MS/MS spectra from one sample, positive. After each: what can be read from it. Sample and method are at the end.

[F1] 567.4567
73.0656 → 100 = C4H9O+
69.0708 → 58 = C5H9+
81.0706 → 28 = C6H9+
141.1272 → 27 = C9H17O+
119.0859 → 23 = C9H11+
145.1018 → 23 = C11H13+
135.1175 → 16 = C10H15+
109.1016 → 14 = C8H13+
157.1014 → 13 = C12H13+
567.4543 → 13 = precursor
121.1016 → 13 = C9H13+
93.0703 → 13 = C7H9+
107.0859 → 12 = C8H11+
133.1010 → 12 = C10H13+
95.0861 → 11 = C7H11+
159.1178 → 11 = C12H15+
197.1332 → 10 = C15H17+
123.1170 → 9 = C9H15+
535.4217 → 9
249.1650 → 9 = C19H21+
131.9539 → 8
83.0861 → 8 = C6H11+
70.9448 → 8
169.1006 → 8
147.1167 → 8 = C11H15+
270.8294 → 7
55.0553 → 7 = C4H7+
116.1216 → 6
Tentative composition C41H59O+. Eluted at 32.5 min.
Structure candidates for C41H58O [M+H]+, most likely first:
- 0.16 COC(C)(C)CCCC(C)=CC=CC(C)=CC=CC(C)=CC=CC=C(C)C=CC=C(C)C=CC=C(C)C=CC=C(C)C
- 0.84 none of these

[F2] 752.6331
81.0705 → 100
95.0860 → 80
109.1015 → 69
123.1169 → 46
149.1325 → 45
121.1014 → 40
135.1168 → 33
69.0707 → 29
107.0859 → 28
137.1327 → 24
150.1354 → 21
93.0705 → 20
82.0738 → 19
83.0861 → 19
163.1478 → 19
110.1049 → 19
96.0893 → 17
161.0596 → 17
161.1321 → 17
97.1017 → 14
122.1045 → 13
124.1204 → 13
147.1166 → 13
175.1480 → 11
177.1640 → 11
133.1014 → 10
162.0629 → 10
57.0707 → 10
Fragments with one fitting formula: 149.1325 C11H17+, 137.1327 C10H17+, 133.1014 C10H13+, 123.1169 C9H15+, 121.1014 C9H13+, 109.1015 C8H13+, 107.0859 C8H11+, 97.1017 C7H13+, 95.0860 C7H11+, 93.0705 C7H9+, 83.0861 C6H11+, 81.0705 C6H9+. Formula candidates: C52H82NO2+ (score 0.14, explains 63%). Eluted at 32.6 min.

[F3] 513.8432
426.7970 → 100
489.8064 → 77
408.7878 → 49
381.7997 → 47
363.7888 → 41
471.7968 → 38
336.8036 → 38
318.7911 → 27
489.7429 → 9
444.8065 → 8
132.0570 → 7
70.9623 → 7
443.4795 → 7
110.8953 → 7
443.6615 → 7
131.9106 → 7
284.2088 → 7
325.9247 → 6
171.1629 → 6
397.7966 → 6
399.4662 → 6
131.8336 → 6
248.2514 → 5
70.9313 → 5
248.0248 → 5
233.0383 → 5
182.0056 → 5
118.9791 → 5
Likely inorganic or metal-containing ion. Eluted at 32.9 min.

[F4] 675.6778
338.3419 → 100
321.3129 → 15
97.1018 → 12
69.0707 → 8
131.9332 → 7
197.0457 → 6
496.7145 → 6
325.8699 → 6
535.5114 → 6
The ion is C44H87N2O2+. Eluted at 33.0 min.

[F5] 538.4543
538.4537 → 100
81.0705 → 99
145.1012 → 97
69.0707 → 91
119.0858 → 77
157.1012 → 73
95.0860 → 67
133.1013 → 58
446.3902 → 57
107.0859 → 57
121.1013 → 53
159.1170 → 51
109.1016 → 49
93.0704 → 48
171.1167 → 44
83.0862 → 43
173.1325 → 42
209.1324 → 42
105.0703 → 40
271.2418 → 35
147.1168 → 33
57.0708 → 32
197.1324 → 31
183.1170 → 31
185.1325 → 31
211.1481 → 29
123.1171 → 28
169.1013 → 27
Fragments with one fitting formula: 169.1013 C13H13+, 159.1170 C12H15+, 133.1013 C10H13+, 123.1171 C9H15+, 121.1013 C9H13+, 119.0858 C9H11+, 109.1016 C8H13+, 107.0859 C8H11+, 105.0703 C8H9+, 95.0860 C7H11+, 93.0704 C7H9+, 83.0862 C6H11+, 81.0705 C6H9+, 69.0707 C5H9+. Eluted at 33.2 min.

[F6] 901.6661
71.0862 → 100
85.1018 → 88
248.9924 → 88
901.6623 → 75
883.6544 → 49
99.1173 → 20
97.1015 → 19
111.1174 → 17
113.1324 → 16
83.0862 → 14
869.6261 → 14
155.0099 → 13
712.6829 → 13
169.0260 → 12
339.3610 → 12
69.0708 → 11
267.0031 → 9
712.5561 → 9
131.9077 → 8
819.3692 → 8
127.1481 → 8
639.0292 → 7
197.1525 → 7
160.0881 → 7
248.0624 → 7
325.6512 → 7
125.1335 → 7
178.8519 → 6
Fragments with one fitting formula: 127.1481 C9H19+, 125.1335 C9H17+, 111.1174 C8H15+, 99.1173 C7H15+, 97.1015 C7H13+, 85.1018 C6H13+, 83.0862 C6H11+, 71.0862 C5H11+. Eluted at 33.3 min.

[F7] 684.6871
71.0863 → 100 = C5H11+
85.1018 → 81 = C6H13+
57.0708 → 70 = C4H9+
99.1172 → 25 = C7H15+
113.1327 → 19 = C8H17+
111.1170 → 16 = C8H15+
97.1016 → 15 = C7H13+
127.1482 → 14 = C9H19+
343.3558 → 12
83.0861 → 12 = C6H11+
183.2105 → 10 = C13H27+
141.1637 → 10 = C10H21+
639.1582 → 9
125.1323 → 8 = C9H17+
638.7931 → 8
638.4228 → 7
110.8864 → 7
332.1294 → 7
139.1487 → 6 = C10H19+
70.9582 → 6
207.0993 → 6
85.9830 → 6
130.9036 → 6
179.9846 → 6
129.9116 → 6
130.9148 → 5
Tentative composition C43H90NO4+. Eluted at 33.5 min.

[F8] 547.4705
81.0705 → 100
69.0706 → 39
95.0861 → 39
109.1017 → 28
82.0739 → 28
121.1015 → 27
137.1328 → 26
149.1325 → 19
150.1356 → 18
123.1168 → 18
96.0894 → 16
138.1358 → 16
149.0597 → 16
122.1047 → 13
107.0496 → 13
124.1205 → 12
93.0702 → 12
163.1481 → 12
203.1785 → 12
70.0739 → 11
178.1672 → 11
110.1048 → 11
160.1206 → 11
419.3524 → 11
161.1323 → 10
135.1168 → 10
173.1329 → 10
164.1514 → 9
Fragments with one fitting formula: 173.1329 C13H17+, 137.1328 C10H17+, 123.1168 C9H15+, 121.1015 C9H13+, 109.1017 C8H13+, 107.0496 C7H7O+, 95.0861 C7H11+, 93.0702 C7H9+, 81.0705 C6H9+, 69.0706 C5H9+. Formula candidates: C35H63O4+ (score 0.35, explains 53%). Eluted at 33.5 min.

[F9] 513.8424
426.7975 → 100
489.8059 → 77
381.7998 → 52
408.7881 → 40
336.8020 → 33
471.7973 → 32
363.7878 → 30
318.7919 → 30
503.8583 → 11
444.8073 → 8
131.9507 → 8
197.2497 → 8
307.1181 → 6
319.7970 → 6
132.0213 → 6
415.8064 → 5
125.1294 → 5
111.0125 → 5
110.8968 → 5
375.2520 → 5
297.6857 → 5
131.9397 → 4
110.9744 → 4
Likely inorganic or metal-containing ion. Eluted at 33.9 min.

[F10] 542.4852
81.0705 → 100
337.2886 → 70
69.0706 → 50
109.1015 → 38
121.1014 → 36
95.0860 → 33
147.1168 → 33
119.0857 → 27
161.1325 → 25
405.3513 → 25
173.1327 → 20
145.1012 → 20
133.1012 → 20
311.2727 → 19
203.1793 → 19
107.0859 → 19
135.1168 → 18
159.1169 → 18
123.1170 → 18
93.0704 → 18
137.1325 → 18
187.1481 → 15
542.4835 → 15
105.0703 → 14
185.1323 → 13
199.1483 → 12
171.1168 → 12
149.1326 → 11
Fragments with one fitting formula: 173.1327 C13H17+, 149.1326 C11H17+, 137.1325 C10H17+, 133.1012 C10H13+, 123.1170 C9H15+, 121.1014 C9H13+, 119.0857 C9H11+, 109.1015 C8H13+, 107.0859 C8H11+, 105.0703 C8H9+, 95.0860 C7H11+, 93.0704 C7H9+, 81.0705 C6H9+, 69.0706 C5H9+. Eluted at 34.0 min.

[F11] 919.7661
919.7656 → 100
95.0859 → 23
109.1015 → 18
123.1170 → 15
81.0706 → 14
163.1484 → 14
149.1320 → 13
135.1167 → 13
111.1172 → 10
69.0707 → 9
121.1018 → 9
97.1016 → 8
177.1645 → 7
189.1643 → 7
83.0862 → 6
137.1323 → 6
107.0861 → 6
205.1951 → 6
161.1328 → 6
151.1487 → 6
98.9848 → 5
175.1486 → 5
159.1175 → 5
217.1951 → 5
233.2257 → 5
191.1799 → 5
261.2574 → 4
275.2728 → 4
Fragments with one fitting formula: 163.1484 C12H19+, 161.1328 C12H17+, 159.1175 C12H15+, 151.1487 C11H19+, 123.1170 C9H15+, 121.1018 C9H13+, 111.1172 C8H15+, 109.1015 C8H13+, 107.0861 C8H11+, 97.1016 C7H13+, 95.0859 C7H11+, 83.0862 C6H11+, 81.0706 C6H9+, 69.0707 C5H9+. Eluted at 34.1 min.

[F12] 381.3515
381.3512 → 100 = precursor
271.2421 → 19
81.0705 → 19 = C6H9+
109.1016 → 18 = C8H13+
95.0859 → 14 = C7H11+
123.1168 → 11 = C9H15+
241.1951 → 10 = C18H25+
137.1326 → 10 = C10H17+
121.1012 → 9 = C9H13+
163.1483 → 9 = C12H19+
325.2896 → 9 = C24H37+ (C4H8 lost)
69.0706 → 8 = C5H9+
161.1325 → 8 = C12H17+
135.1168 → 8 = C10H15+
149.1324 → 7 = C11H17+
311.2737 → 6 = C23H35+ (C5H10 lost)
177.1638 → 6 = C13H21+
175.1476 → 6
229.1962 → 5 = C17H25+
231.2105 → 5
217.1952 → 5 = C16H25+
107.0856 → 4 = C8H11+
257.2248 → 4
203.1807 → 4 = C15H23+
189.1632 → 4
243.2102 → 4
227.1788 → 4
111.1168 → 4 = C8H15+
The ion is C28H45+. Class: Steroids and steroid derivatives. Eluted at 34.2 min.

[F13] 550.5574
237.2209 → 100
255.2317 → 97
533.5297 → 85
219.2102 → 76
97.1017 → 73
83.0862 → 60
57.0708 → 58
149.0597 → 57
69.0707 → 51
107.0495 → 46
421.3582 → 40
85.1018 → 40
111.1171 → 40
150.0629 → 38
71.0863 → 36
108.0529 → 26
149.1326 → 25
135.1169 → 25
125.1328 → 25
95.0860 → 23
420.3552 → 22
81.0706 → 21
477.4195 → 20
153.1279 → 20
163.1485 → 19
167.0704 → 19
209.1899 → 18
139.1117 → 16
Fragments with one fitting formula: 163.1485 C12H19+, 153.1279 C10H17O+, 149.1326 C11H17+, 135.1169 C10H15+, 125.1328 C9H17+, 111.1171 C8H15+, 107.0495 C7H7O+, 97.1017 C7H13+, 95.0860 C7H11+, 85.1018 C6H13+, 83.0862 C6H11+, 81.0706 C6H9+, 71.0863 C5H11+, 69.0707 C5H9+. Eluted at 34.3 min.

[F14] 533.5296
237.2210 → 100
255.2313 → 86
97.1016 → 82 = C7H13+
219.2106 → 73
83.0861 → 57 = C6H11+
57.0707 → 50 = C4H9+
69.0706 → 49 = C5H9+
71.0863 → 48 = C5H11+
111.1173 → 35 = C8H15+
533.5291 → 33 = precursor
121.1013 → 30 = C9H13+
149.1324 → 29 = C11H17+
95.0859 → 27 = C7H11+
85.1015 → 27 = C6H13+
81.0705 → 24 = C6H9+
135.1171 → 21 = C10H15+
125.0963 → 19 = C8H13O+
153.1272 → 19 = C10H17O+
109.1016 → 17 = C8H13+
55.0551 → 15 = C4H7+
143.1068 → 15 = C8H15O2+
125.1324 → 15 = C9H17+
139.1118 → 15 = C9H15O+
123.1170 → 14 = C9H15+
97.0651 → 14 = C6H9O+
163.1484 → 12 = C12H19+
185.1535 → 12 = C11H21O2+
107.0859 → 12 = C8H11+
Tentative composition C36H69O2+. Class: Fatty Acyls. Eluted at 34.4 min.
Structure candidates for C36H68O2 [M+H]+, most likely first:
- 0.30 [(Z)-icos-12-enyl] (Z)-hexadec-6-enoate, CCCCCCCC=CCCCCCCCCCCCOC(=O)CCCCC=CCCCCCCCCC
- 0.70 none of these

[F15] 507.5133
237.2210 → 100
255.2314 → 90
219.2110 → 86 = C16H27+
71.0863 → 59 = C5H11+
507.5168 → 47 = precursor
57.0708 → 45 = C4H9+
85.1018 → 36 = C6H13+
83.0862 → 35 = C6H11+
139.1116 → 32 = C9H15O+
209.1901 → 29 = C14H25O+
135.1170 → 28 = C10H15+
121.1014 → 26 = C9H13+
191.1795 → 26 = C14H23+
149.1326 → 25 = C11H17+
97.1017 → 24 = C7H13+
69.0706 → 21 = C5H9+
163.1482 → 20 = C12H19+
227.2001 → 19
167.1433 → 19 = C11H19O+
95.0861 → 18 = C7H11+
109.1015 → 18 = C8H13+
171.1374 → 18
153.1276 → 17 = C10H17O+
81.0706 → 14 = C6H9+
181.1590 → 14 = C12H21O+
97.0651 → 13 = C6H9O+
129.0913 → 13 = C7H13O2+
125.0965 → 12 = C8H13O+
Ion C34H67O2+, likely [M+H]+ of C34H66O2; structure open. Eluted at 34.4 min.
Structure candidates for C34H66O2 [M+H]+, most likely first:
- 0.13 CCCCCCCCC=CCCCCCC(=O)OCCCCCCCCCCCCCCCCCC (in silico)
- 0.87 none of these

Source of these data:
Species: Natronolimnobius baerhuensis
MS platform: Q Exactive
This injection: material: archaeal cells, intact polar lipids; strain: JCM 12253
Study: Lipidome of archaea From Hypersaline Lakes1
Repository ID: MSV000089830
